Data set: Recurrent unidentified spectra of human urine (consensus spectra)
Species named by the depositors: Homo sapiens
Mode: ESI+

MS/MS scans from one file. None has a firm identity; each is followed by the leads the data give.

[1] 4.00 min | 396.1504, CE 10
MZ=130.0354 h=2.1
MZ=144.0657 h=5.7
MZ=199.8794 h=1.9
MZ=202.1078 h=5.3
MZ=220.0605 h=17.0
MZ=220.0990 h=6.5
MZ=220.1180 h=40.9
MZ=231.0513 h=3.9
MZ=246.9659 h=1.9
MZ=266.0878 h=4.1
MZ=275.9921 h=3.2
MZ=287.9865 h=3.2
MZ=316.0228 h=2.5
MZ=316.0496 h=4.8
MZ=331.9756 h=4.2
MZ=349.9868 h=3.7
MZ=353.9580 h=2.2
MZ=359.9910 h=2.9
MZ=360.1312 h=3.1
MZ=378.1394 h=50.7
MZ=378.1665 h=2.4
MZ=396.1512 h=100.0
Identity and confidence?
C15H26NO11+; most likely C15H25NO11 as [M+H]+. No structure assigned. Likely class: Organooxygen compounds. This scan alone may not settle the call.
Assigned peaks: 144.0657 = C6H10NO3+ | 202.1078 = C9H16NO4+ | 220.1180 = C9H18NO5+ | 231.0513 = C9H11O7+ | 266.0878 = C9H16NO8+ | 378.1394 = C15H24NO10+ loss of H2O | 396.1512 = C15H26NO11+ precursor

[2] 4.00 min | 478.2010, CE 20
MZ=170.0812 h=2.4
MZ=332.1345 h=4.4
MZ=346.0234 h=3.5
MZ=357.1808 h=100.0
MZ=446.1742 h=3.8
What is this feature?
Candidate ion formulas, none certain: C23H32N3O6S+ (75% of fragment height). If right, neutral C23H31N3O6S, [M+H]+. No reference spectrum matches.

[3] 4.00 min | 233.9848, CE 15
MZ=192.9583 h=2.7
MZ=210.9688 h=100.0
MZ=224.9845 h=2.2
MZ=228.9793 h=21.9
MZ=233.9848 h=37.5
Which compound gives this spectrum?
Likely inorganic or metal-containing ion.

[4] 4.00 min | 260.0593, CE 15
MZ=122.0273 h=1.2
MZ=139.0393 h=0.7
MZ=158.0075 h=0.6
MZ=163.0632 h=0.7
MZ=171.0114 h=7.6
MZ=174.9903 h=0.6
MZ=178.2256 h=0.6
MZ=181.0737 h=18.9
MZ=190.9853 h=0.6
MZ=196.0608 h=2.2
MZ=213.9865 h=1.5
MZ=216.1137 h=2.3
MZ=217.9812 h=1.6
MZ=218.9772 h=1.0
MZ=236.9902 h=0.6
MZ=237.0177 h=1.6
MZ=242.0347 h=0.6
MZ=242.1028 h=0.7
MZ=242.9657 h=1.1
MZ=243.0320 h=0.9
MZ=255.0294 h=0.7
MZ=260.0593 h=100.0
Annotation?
Candidate ion formulas, none certain: C10H14NO5S+ (49% of fragment height). If right, neutral C10H13NO5S, [M+H]+. Under C10H14NO5S+: assigned ions: 243.0320 C10H11O5S+, 196.0608 C9H10NO4+, 171.0114 C7H7O3S+, 122.0273 C3H8NO2S+. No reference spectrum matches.

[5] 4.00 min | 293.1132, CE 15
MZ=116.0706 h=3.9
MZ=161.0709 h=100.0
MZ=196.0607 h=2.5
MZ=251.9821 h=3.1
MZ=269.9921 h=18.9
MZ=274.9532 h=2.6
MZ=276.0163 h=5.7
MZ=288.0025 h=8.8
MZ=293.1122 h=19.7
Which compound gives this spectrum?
Tentative composition C14H17N2O5+.
Assigned peaks: 161.0709 = C9H9N2O+ | 293.1122 = C14H17N2O5+ precursor

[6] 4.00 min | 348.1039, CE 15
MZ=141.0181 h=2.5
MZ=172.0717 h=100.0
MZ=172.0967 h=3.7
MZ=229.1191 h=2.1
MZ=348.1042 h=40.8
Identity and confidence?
Tentative composition C12H18N3O9+.
Candidates for C12H17N3O9 [M+H]+, with the chance of each: Cc1ncc([N+](=O)[O-])n1CCOC1OC(C(=O)O)C(O)C(O)C1O, p=35% | other, p=65%
Assigned peaks: 172.0717 = C6H10N3O3+ | 348.1042 = C12H18N3O9+ precursor

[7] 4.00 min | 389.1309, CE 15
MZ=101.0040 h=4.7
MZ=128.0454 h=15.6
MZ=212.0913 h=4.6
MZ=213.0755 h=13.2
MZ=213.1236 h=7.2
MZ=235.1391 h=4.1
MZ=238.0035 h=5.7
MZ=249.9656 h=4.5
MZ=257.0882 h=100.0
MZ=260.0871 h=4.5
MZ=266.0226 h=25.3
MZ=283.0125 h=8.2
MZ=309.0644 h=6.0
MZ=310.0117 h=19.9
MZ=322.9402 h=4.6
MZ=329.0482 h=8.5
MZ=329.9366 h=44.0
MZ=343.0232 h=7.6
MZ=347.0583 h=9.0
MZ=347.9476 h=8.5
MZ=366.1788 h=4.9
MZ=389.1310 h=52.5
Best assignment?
C14H21N4O9+; most likely C14H20N4O9 as [M+H]+. No structure assigned. This scan alone may not settle the call.
Candidates for C14H20N4O9 [M+H]+, with the chance of each: NC(CCC(=O)O)C(=O)OCC1OC(n2ccc(NO)nc2=O)C(O)C1O, p=14% | other, p=86%
Assigned peaks: 128.0454 = C4H6N3O2+ | 212.0913 = C10H14NO4+ | 213.0755 = C10H13O5+ | 213.1236 = C10H17N2O3+ | 257.0882 = C9H13N4O5+ | 389.1310 = C14H21N4O9+ precursor

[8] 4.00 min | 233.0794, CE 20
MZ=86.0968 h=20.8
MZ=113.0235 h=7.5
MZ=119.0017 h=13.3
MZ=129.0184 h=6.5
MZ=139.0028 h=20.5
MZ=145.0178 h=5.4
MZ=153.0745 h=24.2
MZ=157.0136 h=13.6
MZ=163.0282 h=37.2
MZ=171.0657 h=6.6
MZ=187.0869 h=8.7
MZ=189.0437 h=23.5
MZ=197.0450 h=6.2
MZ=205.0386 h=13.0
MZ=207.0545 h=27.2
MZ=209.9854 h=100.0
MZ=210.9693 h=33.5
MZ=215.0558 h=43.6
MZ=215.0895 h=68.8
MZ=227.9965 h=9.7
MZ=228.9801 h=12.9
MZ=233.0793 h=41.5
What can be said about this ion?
By mass alone: 171.0657 C8H11O4+, 129.0184 C5H5O4+, 113.0235 C5H5O3+, 86.0968 C5H12N+. Commonly read as 86.0968 (leucine or isoleucine immonium), though other structures fit. Formula: undetermined. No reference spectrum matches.
